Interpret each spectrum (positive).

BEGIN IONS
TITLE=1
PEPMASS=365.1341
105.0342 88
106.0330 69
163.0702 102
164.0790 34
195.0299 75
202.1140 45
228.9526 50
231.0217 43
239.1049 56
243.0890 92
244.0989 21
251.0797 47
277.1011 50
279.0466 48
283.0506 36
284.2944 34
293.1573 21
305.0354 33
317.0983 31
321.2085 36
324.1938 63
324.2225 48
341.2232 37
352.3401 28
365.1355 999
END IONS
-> Ion formula C20H22NaO5+; adduct and structure open. This ion alone may not settle the call. Retention 6.3 min.

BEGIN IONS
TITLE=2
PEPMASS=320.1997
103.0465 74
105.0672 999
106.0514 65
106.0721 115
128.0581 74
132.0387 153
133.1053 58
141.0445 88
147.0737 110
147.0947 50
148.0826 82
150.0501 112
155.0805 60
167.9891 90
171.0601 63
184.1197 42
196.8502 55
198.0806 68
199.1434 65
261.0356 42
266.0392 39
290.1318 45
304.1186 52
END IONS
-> Ion formula C22H26NO+; adduct and structure open. A better scan would help confirm this. Some main peaks are unassigned, so the spectrum may be mixed. Retention 6.8 min.

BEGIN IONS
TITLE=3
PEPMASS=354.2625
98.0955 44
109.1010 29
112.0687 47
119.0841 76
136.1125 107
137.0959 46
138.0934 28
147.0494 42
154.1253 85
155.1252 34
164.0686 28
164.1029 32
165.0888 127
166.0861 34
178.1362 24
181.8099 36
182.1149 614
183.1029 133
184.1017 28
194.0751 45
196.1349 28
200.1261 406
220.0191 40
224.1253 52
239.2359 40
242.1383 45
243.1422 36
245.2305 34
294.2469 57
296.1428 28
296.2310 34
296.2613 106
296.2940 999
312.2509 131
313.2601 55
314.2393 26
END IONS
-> Ion formula C20H36NO4+; adduct and structure open. A better scan would help confirm this. Some main peaks are unassigned, so the spectrum may be mixed. Retention 6.1 min.

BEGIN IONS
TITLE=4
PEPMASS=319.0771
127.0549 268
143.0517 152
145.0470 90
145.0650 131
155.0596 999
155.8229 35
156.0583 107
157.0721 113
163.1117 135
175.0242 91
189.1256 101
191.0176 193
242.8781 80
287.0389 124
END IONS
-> C20H15O2S+; most likely C20H14O2S as [M+H]+. No structure assigned. Some main peaks are unassigned, so the spectrum may be mixed. Retention 6.0 min.

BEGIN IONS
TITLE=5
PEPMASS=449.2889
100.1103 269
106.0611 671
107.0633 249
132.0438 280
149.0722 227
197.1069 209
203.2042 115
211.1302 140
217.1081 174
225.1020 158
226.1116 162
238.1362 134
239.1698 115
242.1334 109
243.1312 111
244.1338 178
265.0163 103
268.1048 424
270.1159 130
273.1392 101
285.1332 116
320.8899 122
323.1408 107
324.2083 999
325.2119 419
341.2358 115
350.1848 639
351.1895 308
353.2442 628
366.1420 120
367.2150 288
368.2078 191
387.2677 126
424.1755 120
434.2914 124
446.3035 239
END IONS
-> [M+H]+ of C27H36N4O2, probably O=C(Nc1ccc(Cc2ccc(NC(=O)NC3CCCCC3)cc2)cc1)NC1CCCCC1. Confidence 0.72. Retention 5.8 min.
Fragment ions: 132.0438 C8H6NO+; 149.0722 C8H9N2O+; 197.1069 C13H13N2+; 211.1302 C10H17N3O2+•; 217.1081 C11H13N4O+; 225.1020 C14H13N2O+; 226.1116 C14H14N2O+•; 238.1362 C17H18O+•; 244.1338 C15H18NO2+; 273.1392 C19H17N2+; 285.1332 C15H17N4O2+; 324.2083 C20H26N3O+; 341.2358 C20H29N4O+; 350.1848 C21H24N3O2+ loss of C6H13N; 353.2442 C22H31N3O+•; 387.2677 C26H33N3+•
Ranked candidates for C27H36N4O2 [M+H]+: O=C(Nc1ccc(Cc2ccc(NC(=O)NC3CCCCC3)cc2)cc1)NC1CCCCC1, p=0.72; something else, p=0.28

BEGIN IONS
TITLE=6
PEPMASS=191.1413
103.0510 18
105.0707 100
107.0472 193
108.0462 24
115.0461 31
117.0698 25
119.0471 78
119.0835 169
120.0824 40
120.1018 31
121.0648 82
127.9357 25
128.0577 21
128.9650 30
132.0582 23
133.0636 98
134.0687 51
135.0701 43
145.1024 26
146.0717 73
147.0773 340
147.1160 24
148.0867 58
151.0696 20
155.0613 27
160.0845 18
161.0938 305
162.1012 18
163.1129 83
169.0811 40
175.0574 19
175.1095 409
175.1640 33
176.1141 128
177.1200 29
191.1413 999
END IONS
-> Small ions: 145.1024 C11H13+, 117.0698 C9H9+. Retention 6.8 min.

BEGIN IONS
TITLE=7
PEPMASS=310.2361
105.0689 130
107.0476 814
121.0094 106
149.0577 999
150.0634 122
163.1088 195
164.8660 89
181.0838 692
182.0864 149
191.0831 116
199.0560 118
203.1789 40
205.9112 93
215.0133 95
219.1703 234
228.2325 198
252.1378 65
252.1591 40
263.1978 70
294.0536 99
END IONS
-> Tentative composition C18H32NO3+. Some main peaks are unassigned, so the spectrum may be mixed. Retention 6.6 min.

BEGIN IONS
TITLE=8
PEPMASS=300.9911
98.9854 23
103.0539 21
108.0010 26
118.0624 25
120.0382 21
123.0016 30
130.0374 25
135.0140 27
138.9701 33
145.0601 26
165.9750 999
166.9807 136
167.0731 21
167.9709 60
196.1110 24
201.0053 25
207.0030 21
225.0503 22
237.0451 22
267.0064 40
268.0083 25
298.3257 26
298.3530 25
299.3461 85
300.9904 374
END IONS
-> Ion formula C14H9N2S3+; adduct and structure open. A better scan would help confirm this. Retention 6.4 min.

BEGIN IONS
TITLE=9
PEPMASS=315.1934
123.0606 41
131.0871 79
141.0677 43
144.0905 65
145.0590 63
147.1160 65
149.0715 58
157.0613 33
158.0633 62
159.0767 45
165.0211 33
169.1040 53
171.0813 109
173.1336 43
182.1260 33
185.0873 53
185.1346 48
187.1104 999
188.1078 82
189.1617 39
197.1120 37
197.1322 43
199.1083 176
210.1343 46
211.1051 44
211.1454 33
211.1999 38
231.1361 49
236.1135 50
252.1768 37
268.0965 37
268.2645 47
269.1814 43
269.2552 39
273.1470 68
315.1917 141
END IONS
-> Tentative composition C20H27O3+. A better scan would help confirm this. Retention 5.9 min.

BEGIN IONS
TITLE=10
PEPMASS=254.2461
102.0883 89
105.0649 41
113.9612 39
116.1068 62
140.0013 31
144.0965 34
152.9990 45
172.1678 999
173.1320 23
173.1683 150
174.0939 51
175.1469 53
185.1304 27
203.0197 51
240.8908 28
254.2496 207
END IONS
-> Ion formula C16H32NO+; adduct and structure open. A better scan would help confirm this. Some main peaks are unassigned, so the spectrum may be mixed. Retention 6.5 min.

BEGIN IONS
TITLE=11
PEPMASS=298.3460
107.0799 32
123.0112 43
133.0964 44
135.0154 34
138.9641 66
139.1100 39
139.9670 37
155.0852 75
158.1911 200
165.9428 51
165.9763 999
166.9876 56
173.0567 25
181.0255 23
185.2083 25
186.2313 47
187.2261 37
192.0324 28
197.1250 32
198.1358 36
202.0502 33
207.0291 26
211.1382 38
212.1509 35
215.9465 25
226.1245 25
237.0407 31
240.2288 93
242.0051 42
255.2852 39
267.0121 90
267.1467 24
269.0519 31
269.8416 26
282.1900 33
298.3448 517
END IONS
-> Tentative composition C20H44N+. Some main peaks are unassigned, so the spectrum may be mixed. Retention 6.4 min.

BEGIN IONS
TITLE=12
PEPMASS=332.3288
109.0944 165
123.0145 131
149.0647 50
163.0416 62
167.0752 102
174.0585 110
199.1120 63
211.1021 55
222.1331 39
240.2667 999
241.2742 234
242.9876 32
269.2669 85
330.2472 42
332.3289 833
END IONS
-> Ion formula C23H42N+; adduct and structure open. A better scan would help confirm this. Retention 6.6 min.

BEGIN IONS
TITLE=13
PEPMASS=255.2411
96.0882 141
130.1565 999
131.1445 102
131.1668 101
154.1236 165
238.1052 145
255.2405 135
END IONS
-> Tentative composition C15H31N2O+. A better scan would help confirm this. Some main peaks are unassigned, so the spectrum may be mixed. Retention 6.1 min.

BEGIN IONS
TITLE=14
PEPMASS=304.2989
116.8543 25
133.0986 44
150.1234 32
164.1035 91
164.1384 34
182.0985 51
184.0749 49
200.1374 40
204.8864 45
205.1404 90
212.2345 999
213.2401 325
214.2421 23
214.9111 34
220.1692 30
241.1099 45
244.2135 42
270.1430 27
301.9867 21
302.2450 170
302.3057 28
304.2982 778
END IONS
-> Tentative composition C21H38N+. Some main peaks are unassigned, so the spectrum may be mixed. Retention 5.9 min.

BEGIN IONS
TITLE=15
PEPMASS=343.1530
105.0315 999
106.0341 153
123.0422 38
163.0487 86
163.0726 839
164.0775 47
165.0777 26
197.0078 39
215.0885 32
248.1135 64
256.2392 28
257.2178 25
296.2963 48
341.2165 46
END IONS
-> Ion formula C20H23O5+; adduct and structure open. A better scan would help confirm this. Some main peaks are unassigned, so the spectrum may be mixed. Retention 6.3 min.

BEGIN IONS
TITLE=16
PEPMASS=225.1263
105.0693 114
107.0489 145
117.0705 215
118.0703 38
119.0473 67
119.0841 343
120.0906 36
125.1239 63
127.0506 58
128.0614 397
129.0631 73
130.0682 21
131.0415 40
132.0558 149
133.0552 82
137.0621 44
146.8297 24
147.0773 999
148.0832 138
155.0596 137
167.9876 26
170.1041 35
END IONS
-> Tentative composition C16H17O+. The call may need more than this one scan. Retention 6.8 min.

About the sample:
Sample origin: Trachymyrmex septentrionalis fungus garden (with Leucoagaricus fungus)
Instrument: maXis
Run details: setting: North Carolina (colony collection site); health: healthy; method: UPLC C18 reversed phase, maXis Q-TOF, ESI positive; material: fungus garden; extract: dichloromethane-methanol 2:1; latitude and longitude as deposited: 34.39 N, 79.00 W
Dataset: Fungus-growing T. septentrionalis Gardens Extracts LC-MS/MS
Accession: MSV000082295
